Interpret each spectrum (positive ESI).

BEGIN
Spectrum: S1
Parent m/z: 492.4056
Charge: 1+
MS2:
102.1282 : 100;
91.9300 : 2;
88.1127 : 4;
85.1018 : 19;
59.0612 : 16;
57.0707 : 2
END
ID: Ion formula probably C30H54NO4+. Retention time: 9.6 min.
Fragment ions: m/z 85.1018 C6H13+

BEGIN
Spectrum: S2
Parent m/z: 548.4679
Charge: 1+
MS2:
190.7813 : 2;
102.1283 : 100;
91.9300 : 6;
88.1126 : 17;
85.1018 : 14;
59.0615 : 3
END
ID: Low-mass fragments fit 102.1283 C6H16N+, 88.1126 C5H14N+, 85.1018 C6H13+. Formula candidates: C34H62NO4+ (57% of fragment height). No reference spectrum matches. Retention time: 9.6 min.

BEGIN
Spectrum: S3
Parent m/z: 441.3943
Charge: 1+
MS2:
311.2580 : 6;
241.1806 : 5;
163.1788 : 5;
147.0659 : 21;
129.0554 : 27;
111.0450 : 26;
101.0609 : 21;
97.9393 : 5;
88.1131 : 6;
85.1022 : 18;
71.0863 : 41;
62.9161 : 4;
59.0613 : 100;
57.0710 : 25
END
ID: Likely formula C27H52O4 ([M+H]+, ion C27H53O4+). Retention time: 9.8 min.
Fragment ions: m/z 57.0710 C4H9+; m/z 71.0863 C5H11+; m/z 85.1022 C6H13+; m/z 101.0609 C5H9O2+; m/z 111.0450 C6H7O2+; m/z 129.0554 C6H9O3+; m/z 147.0659 C6H11O4+; m/z 241.1806 C14H25O3+; m/z 311.2580 C19H35O3+
Structure candidates for C27H52O4 [M+H]+, most likely first: CCCCCCCCCCCCCOC(=O)CCCCC(=O)OCCCCCCCC (in silico): 0.14; other: 0.86

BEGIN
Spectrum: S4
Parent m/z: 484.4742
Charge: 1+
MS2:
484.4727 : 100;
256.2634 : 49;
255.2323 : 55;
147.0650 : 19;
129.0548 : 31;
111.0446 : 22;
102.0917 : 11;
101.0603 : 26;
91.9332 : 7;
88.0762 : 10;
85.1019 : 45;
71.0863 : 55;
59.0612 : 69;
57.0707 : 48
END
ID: Ion formula probably C30H62NO3+. This scan alone may not settle the call. Retention time: 9.8 min.
Fragment ions: m/z 57.0707 C4H9+; m/z 71.0863 C5H11+; m/z 85.1019 C6H13+; m/z 88.0762 C4H10NO+; m/z 101.0603 C5H9O2+; m/z 102.0917 C5H12NO+; m/z 111.0446 C6H7O2+; m/z 129.0548 C6H9O3+; m/z 255.2323 C16H31O2+; m/z 256.2634 C16H34NO+; m/z 484.4727 precursor

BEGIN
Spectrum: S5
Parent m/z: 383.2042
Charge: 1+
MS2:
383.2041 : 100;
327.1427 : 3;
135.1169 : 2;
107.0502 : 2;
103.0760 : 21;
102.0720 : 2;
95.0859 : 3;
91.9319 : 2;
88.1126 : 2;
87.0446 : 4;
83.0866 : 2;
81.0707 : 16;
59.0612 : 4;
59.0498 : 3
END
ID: [M+Na]+ of C18H32O7, probably Tributyl citrate, CCCCOC(=O)CC(O)(CC(=O)OCCCC)C(=O)OCCCC. This scan alone may not settle the call. Retention time: 9.7 min.
Fragment ions: m/z 59.0498 C3H7O+; m/z 81.0707 C6H9+; m/z 83.0866 C6H11+; m/z 87.0446 C4H7O2+; m/z 95.0859 C7H11+; m/z 103.0760 C5H11O2+ (*C(=O)OCCCC); m/z 107.0502 C7H7O+; m/z 135.1169 C10H15+; m/z 327.1427 C14H24NaO7+; m/z 383.2041 precursor
Structure candidates for C18H32O7 [M+Na]+, most likely first: Tributyl citrate, CCCCOC(=O)CC(O)(CC(=O)OCCCC)C(=O)OCCCC: 0.72; other: 0.28

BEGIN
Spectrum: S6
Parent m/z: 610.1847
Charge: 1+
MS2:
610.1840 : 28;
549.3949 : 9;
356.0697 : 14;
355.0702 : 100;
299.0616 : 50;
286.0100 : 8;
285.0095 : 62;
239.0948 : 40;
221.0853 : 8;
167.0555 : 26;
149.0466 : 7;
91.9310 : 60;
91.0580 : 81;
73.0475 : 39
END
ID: Reads as siloxane background ion. Retention time: 9.7 min.

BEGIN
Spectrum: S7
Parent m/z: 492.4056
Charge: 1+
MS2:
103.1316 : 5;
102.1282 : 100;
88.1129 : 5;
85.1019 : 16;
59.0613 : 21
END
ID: Ion formula probably C30H54NO4+. Retention time: 9.7 min.
Fragment ions: m/z 85.1019 C6H13+; m/z 88.1129 C5H14N+; m/z 102.1282 C6H16N+

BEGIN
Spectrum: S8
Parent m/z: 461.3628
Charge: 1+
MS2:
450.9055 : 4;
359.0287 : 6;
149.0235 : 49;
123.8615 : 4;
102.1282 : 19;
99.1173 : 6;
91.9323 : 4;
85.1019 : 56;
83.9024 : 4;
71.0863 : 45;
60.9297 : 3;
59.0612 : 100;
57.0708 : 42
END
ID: Ion formula C29H49O4+; adduct and structure open. Retention time: 9.7 min.
Fragment ions: m/z 57.0708 C4H9+; m/z 71.0863 C5H11+; m/z 85.1019 C6H13+; m/z 99.1173 C7H15+; m/z 149.0235 C8H5O3+

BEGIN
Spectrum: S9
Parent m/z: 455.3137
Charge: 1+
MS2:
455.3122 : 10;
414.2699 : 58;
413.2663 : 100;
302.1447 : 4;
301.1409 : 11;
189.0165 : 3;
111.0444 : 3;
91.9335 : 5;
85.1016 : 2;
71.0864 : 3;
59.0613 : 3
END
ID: Ion formula probably C27H44NaO4+. Retention time: 9.7 min.
Fragment ions: m/z 301.1409 C16H22NaO4+; m/z 413.2663 C24H38NaO4+; m/z 455.3122 precursor
Structure candidates for C27H44O4 [M+Na]+, most likely first: 1-O-hexadecyl 2-O-propan-2-yl benzene-1,2-dicarboxylate, CCCCCCCCCCCCCCCCOC(=O)c1ccccc1C(=O)OC(C)C: 0.29; other: 0.71

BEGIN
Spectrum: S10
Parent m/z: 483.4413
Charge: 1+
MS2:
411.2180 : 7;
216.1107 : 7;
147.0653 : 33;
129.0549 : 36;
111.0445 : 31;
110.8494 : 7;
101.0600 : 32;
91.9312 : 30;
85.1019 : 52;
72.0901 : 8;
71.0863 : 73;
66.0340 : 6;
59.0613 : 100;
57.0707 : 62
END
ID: Likely formula C30H58O4 ([M+H]+, ion C30H59O4+). Likely class: Fatty Acyls. This scan alone may not settle the call. Retention time: 9.6 min.
Fragment ions: m/z 57.0707 C4H9+; m/z 71.0863 C5H11+; m/z 85.1019 C6H13+; m/z 101.0600 C5H9O2+; m/z 111.0445 C6H7O2+; m/z 129.0549 C6H9O3+; m/z 147.0653 C6H11O4+
Structure candidates for C30H58O4 [M+H]+, most likely first: bis(10-methylundecyl) hexanedioate, CC(C)CCCCCCCCCOC(=O)CCCCC(=O)OCCCCCCCCCC(C)C: 0.09; didodecyl hexanedioate, CCCCCCCCCCCCOC(=O)CCCCC(=O)OCCCCCCCCCCCC: 0.07; bis(2-butyloctyl) hexanedioate, CCCCCCC(CCCC)COC(=O)CCCCC(=O)OCC(CCCC)CCCCCC: 0.03; bis(2-ethyldecyl) hexanedioate, CCCCCCCCC(CC)COC(=O)CCCCC(=O)OCC(CC)CCCCCCCC: 0.03; other: 0.78

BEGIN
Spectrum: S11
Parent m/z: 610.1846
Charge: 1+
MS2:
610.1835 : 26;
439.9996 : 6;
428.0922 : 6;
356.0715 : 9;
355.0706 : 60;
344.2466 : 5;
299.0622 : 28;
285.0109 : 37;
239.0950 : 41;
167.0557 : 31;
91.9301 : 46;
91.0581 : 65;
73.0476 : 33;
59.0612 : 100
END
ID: Reads as siloxane background ion. Retention time: 9.6 min.

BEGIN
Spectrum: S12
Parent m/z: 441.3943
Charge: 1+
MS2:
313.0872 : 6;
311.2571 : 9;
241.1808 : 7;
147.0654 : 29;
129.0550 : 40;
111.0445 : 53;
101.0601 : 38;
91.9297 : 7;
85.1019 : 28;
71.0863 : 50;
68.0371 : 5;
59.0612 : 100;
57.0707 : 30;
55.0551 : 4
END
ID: Likely formula C27H52O4 ([M+H]+, ion C27H53O4+). Retention time: 9.6 min.
Fragment ions: m/z 57.0707 C4H9+; m/z 71.0863 C5H11+; m/z 85.1019 C6H13+; m/z 101.0601 C5H9O2+; m/z 111.0445 C6H7O2+; m/z 129.0550 C6H9O3+; m/z 147.0654 C6H11O4+; m/z 241.1808 C14H25O3+; m/z 311.2571 C19H35O3+
Structure candidates for C27H52O4 [M+H]+, most likely first: CCCCCCCCCCCCCOC(=O)CCCCC(=O)OCCCCCCCC (in silico): 0.14; other: 0.86

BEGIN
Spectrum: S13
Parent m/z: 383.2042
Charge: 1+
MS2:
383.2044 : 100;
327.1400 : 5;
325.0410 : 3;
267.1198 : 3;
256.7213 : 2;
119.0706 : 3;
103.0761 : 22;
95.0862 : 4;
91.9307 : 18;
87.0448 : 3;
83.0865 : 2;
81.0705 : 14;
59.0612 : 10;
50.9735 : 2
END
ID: Tentatively Tributyl citrate, CCCCOC(=O)CC(O)(CC(=O)OCCCC)C(=O)OCCCC (C18H32O7, [M+Na]+). This scan alone may not settle the call. Retention time: 9.6 min.
Fragment ions: m/z 81.0705 C6H9+; m/z 83.0865 C6H11+; m/z 87.0448 C4H7O2+; m/z 95.0862 C7H11+; m/z 103.0761 C5H11O2+; m/z 119.0706 C5H11O3+; m/z 267.1198 C12H20NaO5+; m/z 327.1400 C14H24NaO7+; m/z 383.2044 precursor
Structure candidates for C18H32O7 [M+Na]+, most likely first: Tributyl citrate, CCCCOC(=O)CC(O)(CC(=O)OCCCC)C(=O)OCCCC: 0.65; other: 0.35

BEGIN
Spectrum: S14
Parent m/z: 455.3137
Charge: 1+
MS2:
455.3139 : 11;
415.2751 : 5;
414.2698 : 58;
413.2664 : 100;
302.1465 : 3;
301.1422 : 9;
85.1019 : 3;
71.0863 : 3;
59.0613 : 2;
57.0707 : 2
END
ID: Ion formula probably C27H44NaO4+. Retention time: 9.6 min.
Fragment ions: m/z 301.1422 C16H22NaO4+; m/z 413.2664 C24H38NaO4+; m/z 455.3139 precursor
Structure candidates for C27H44O4 [M+Na]+, most likely first: 1-O-hexadecyl 2-O-propan-2-yl benzene-1,2-dicarboxylate, CCCCCCCCCCCCCCCCOC(=O)c1ccccc1C(=O)OC(C)C: 0.29; other: 0.71

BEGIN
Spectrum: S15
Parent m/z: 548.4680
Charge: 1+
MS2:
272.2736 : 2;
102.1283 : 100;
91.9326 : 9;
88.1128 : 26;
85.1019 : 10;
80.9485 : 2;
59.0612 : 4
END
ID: Formula candidates: C34H62NO4+ (73% of fragment height). Under C34H62NO4+: peaks explained: 102.1283 C6H16N+, 88.1128 C5H14N+, 85.1019 C6H13+. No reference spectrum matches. Retention time: 9.8 min.

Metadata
Source: Homo sapiens
Instrument: Q-Exactive
Preparation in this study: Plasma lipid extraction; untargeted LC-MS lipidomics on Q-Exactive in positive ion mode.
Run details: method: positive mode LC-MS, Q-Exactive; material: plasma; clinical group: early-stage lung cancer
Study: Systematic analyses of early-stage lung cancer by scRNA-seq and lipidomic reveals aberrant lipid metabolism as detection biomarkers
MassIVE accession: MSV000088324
